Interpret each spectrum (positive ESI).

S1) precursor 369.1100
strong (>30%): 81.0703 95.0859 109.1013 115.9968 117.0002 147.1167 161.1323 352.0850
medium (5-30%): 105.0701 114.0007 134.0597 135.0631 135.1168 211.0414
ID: Precursor loses NH3 to 352.0850. Small ions: 147.1167 C11H15+, 135.1168 C10H15+, 109.1013 C8H13+, 105.0701 C8H9+, 95.0859 C7H11+, 81.0703 C6H9+. Formula: undetermined. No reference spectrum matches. Observed at 4.7 min.

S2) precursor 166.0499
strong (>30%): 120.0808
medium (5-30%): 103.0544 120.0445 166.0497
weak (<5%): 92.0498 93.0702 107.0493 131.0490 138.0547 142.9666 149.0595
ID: Ion formula probably C8H8NO3+. This spectrum alone may not be enough to confirm it. Much of the strong signal is not assigned to this ion. Observed at 4.6 min.

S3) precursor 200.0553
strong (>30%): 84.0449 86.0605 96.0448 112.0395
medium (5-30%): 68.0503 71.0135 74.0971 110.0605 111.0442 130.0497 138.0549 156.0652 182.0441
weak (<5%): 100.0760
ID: [M+H]+ of C8H9NO5; a weak lead is Clavulanic acid, O=C(O)C1C(=CCO)OC2CC(=O)N21 or something close to it. Observed at 4.1 min.
Annotated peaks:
156.0652 C7H10NO3+ (loss of CO2)
138.0549 C7H8NO2+ (loss of CH2O3)
130.0497 C5H8NO3+ (loss of C3H2O2)
112.0395 C5H6NO2+ (loss of C3H4O3)
111.0442 C6H7O2+ (loss of C2H3NO3)
110.0605 C6H8NO+ (loss of C2H2O4)
100.0760 C5H10NO+ (loss of C3O4)
96.0448 C5H6NO+
86.0605 C4H8NO+
84.0449 C4H6NO+
71.0135 C3H3O2+
68.0503 C4H6N+
Chance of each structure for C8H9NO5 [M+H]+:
Clavulanic acid, O=C(O)C1C(=CCO)OC2CC(=O)N21: 0.44
2-(prop-2-ynoylamino)pentanedioic acid, C#CC(=O)NC(CCC(=O)O)C(=O)O: 0.25
other: 0.31

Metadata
Sample origin: Homo sapiens
Study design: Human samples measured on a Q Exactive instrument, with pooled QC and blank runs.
Method: Q Exactive
Project: data grenoble-08-06-2020-blabla
Tags: chu
